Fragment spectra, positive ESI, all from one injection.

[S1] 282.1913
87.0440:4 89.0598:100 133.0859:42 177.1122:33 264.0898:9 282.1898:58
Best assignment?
[M+NH4]+ of C12H24O6, probably 18-Crown-6, C1COCCOCCOCCOCCOCCO1. Likely class: Organooxygen compounds. Retention 3.6 min.
Candidates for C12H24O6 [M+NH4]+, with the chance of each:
  18-Crown-6, C1COCCOCCOCCOCCOCCO1, p=78%
  not listed, p=22%
Assigned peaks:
  87.0440: C4H7O2+
  89.0598: C4H9O2+
  133.0859: C6H13O3+
  177.1122: C8H17O4+
  282.1898: C12H28NO6+ (precursor)

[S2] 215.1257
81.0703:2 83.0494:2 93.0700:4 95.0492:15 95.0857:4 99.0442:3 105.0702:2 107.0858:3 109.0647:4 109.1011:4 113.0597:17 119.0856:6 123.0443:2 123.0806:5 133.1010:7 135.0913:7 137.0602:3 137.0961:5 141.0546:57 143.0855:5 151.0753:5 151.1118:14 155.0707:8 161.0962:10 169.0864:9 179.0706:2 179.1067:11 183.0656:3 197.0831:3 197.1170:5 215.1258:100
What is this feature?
The ion is C9H20NaO4+. Another ion of the same compound would help confirm this. Retention 3.5 min.

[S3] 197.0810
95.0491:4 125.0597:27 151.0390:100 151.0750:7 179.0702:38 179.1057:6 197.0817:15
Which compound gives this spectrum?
Tentatively beta-Hydroxypropiovanillone, COc1cc(C(=O)CCO)ccc1O (C10H12O4, [M+H]+). Likely class: Organooxygen compounds. Retention 3.6 min.
Candidates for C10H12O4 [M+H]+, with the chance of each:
  beta-Hydroxypropiovanillone, COc1cc(C(=O)CCO)ccc1O, p=59%
  3-hydroxy-1-(3-hydroxy-4-methoxyphenyl)propan-1-one, COc1ccc(C(=O)CCO)cc1O, p=3%
  not listed, p=38%
Assigned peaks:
  95.0491: C6H7O+
  125.0597: C7H9O2+ (C3H4O2 lost)
  151.0390: C8H7O3+ (C2H6O lost)
  151.0750: C9H11O2+ (CH2O2 lost)
  179.0702: C10H11O3+ (H2O lost)
  197.0817: C10H13O4+ (precursor)

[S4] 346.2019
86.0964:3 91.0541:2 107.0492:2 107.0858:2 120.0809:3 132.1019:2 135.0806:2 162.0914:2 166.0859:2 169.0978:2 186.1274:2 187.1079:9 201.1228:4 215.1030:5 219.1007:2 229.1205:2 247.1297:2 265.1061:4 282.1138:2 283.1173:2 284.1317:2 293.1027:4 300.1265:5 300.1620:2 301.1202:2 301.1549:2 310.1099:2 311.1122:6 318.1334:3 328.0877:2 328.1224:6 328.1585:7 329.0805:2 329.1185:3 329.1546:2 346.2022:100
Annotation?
By mass alone: 135.0806 C9H11O+, 132.1019 C6H14NO2+, 120.0809 C8H10N+, 107.0858 C8H11+, 107.0492 C7H7O+, 91.0541 C7H7+, 86.0964 C5H12N+. Possible markers: 120.0809 (phenylalanine immonium), 91.0541 (benzyl or tropylium), 86.0964 (leucine or isoleucine immonium). Formula: undetermined. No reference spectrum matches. Retention 3.6 min.

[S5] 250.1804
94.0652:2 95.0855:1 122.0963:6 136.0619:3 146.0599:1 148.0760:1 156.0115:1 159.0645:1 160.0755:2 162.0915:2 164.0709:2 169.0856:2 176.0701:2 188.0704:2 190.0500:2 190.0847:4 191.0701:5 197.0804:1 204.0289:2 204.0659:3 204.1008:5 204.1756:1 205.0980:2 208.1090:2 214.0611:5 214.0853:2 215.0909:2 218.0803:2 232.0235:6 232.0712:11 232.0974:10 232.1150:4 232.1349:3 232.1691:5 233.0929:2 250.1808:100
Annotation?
Ion formula probably C15H24NO2+. A better scan would help confirm this. Retention 3.4 min.

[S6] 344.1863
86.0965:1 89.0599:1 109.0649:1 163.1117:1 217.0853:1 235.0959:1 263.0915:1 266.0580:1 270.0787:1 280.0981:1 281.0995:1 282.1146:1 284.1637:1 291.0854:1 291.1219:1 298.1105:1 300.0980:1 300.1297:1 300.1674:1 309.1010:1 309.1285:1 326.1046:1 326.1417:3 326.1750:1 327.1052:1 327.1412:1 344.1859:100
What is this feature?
Ion formula probably C20H26NO4+. Retention 3.6 min.

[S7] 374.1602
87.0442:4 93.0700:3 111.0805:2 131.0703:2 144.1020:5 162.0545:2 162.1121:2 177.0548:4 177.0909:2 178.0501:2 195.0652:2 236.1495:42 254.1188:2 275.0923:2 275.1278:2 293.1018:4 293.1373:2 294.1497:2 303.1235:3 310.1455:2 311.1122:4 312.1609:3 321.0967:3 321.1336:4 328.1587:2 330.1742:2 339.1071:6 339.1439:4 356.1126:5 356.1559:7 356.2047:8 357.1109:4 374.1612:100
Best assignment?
Ion formula probably C20H24NO6+. A better scan would help confirm this. Retention 3.6 min.

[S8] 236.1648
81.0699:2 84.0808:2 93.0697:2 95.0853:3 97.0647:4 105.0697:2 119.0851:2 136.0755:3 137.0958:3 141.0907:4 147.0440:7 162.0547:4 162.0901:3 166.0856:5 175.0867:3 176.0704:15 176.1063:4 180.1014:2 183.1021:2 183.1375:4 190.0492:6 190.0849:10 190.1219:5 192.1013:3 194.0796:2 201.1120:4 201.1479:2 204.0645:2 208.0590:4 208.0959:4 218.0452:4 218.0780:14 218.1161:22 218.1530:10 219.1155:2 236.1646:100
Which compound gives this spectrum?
Ion formula probably C14H22NO2+. Retention 3.5 min.

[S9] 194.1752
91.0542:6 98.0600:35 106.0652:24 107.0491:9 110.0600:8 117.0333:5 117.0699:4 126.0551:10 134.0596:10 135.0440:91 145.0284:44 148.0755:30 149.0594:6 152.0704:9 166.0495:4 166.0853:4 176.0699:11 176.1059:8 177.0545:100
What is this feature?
Formula: undetermined. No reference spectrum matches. Retention 3.6 min.

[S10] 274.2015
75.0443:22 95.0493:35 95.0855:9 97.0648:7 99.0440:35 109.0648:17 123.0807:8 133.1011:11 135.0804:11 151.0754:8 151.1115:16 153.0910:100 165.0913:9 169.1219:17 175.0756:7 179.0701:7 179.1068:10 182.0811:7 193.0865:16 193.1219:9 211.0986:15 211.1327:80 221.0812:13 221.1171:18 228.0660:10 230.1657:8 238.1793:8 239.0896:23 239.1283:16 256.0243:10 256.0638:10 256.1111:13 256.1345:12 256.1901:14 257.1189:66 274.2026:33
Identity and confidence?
Ion formula probably C14H28NO4+. A better scan would help confirm this. Retention 3.6 min.

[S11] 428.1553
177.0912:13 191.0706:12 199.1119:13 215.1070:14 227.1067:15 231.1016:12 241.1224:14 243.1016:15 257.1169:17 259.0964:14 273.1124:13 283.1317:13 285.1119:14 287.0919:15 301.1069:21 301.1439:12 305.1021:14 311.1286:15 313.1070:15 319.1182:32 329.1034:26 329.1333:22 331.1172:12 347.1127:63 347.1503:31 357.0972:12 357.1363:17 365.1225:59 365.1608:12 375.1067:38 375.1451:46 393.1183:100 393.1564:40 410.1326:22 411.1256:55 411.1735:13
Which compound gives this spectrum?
Likely formula C19H22O10 ([M+NH4]+, ion C19H26NO10+). Retention 3.5 min.
Assigned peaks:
  177.0912: C11H13O2+
  191.0706: C11H11O3+
  199.1119: C14H15O+
  215.1070: C14H15O2+
  227.1067: C15H15O2+
  231.1016: C14H15O3+
  241.1224: C16H17O2+
  243.1016: C15H15O3+
  257.1169: C16H17O3+
  259.0964: C15H15O4+
  273.1124: C16H17O4+
  285.1119: C17H17O4+
  287.0919: C16H15O5+
  301.1069: C17H17O5+
  301.1439: C18H21O4+
  305.1021: C16H17O6+
  313.1070: C18H17O5+
  319.1182: C17H19O6+
  331.1172: C18H19O6+ (CH7NO4 lost)
  347.1127: C18H19O7+ (CH7NO3 lost)
  357.0972: C19H17O7+ (H9NO3 lost)
  365.1225: C18H21O8+ (CH5NO2 lost)
  375.1067: C19H19O8+ (2 H2O + NH3 lost)
  393.1183: C19H21O9+ (H2O + NH3 lost)

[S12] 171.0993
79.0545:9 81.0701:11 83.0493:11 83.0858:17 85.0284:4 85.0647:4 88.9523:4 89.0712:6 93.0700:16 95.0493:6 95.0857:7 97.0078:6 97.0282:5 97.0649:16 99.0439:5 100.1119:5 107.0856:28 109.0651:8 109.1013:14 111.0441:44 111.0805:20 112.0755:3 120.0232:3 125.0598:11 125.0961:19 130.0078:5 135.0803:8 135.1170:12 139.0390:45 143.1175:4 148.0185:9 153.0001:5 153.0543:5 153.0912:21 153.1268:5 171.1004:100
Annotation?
The ion is C7H16NaO3+. Another ion of the same compound would help confirm this. Retention 3.7 min.

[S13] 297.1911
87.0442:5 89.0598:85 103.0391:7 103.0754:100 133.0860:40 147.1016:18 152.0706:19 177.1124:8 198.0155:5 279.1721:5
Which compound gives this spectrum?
Tentatively hexaethylene glycol monomethyl ether, COCCOCCOCCOCCOCCOCCO (C13H28O7, [M+H]+). Retention 3.7 min.
Candidates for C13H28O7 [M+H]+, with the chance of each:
  hexaethylene glycol monomethyl ether, COCCOCCOCCOCCOCCOCCO, p=67%
  not listed, p=33%
Assigned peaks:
  87.0442: C4H7O2+
  89.0598: C4H9O2+
  103.0391: C4H7O3+
  103.0754: C5H11O2+
  133.0860: C6H13O3+
  147.1016: C7H15O3+
  177.1124: C8H17O4+

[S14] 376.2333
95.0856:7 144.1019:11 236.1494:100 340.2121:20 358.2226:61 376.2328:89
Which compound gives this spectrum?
A weak lead: LDGTS 8:1;O, C18H33NO7, [M+H]+. Retention 3.5 min.
Assigned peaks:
  95.0856: C7H11+
  144.1019: C7H14NO2+
  236.1494: C10H22NO5+
  340.2121: C18H30NO5+ (2 H2O lost)
  358.2226: C18H32NO6+ (H2O lost)
  376.2328: C18H34NO7+ (precursor)

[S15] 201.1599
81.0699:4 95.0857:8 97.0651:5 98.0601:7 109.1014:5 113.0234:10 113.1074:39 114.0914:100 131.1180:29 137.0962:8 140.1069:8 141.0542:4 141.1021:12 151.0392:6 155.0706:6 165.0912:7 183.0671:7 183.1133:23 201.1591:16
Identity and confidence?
Ion formula probably C10H21N2O2+. The call may need more than this one scan. Retention 3.6 min.
Assigned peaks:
  81.0699: C6H9+
  95.0857: C7H11+
  97.0651: C6H9O+
  98.0601: C5H8NO+
  109.1014: C8H13+ (C2H8N2O2 lost)
  113.1074: C6H13N2+ (C4H8O2 lost)
  114.0914: C6H12NO+ (C4H9NO lost)
  131.1180: C6H15N2O+ (C4H6O lost)
  137.0962: C9H13O+ (CH8N2O lost)
  140.1069: C8H14NO+ (C2H7NO lost)
  141.1021: C7H13N2O+ (C3H8O lost)
  201.1591: C10H21N2O2+ (precursor)

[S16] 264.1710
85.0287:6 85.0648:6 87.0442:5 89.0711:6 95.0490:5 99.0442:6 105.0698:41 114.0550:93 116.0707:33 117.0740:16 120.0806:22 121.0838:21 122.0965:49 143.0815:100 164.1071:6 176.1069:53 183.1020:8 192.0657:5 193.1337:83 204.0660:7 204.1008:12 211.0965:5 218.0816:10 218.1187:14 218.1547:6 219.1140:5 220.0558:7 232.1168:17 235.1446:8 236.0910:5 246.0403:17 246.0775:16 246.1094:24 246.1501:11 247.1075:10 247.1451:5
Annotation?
Formula candidates: C14H22N3O2+ (score 0.82, explains 59%). If C14H22N3O2+: fragments: 247.1451 C14H19N2O2+, 235.1446 C13H19N2O2+, 193.1337 C11H17N2O+, 176.1069 C11H14NO+, 164.1071 C10H14NO+, 143.0815 C6H11N2O2+, 122.0965 C8H12N+, 120.0806 C8H10N+, 116.0707 C5H10NO2+, 114.0550 C5H8NO2+, 105.0698 C8H9+, 99.0442 C5H7O2+, 95.0490 C6H7O+, 89.0711 C3H9N2O+, 87.0442 C4H7O2+, 85.0648 C5H9O+, 85.0287 C4H5O2+. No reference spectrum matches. Retention 3.7 min.

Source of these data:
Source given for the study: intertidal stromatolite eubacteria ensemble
Mass spectrometer: Q Exactive
Material: pool water (dissolved organic matter)
Setting: stromatolite barrage pool
Site: S4
Extract: methanol (100%)
Method: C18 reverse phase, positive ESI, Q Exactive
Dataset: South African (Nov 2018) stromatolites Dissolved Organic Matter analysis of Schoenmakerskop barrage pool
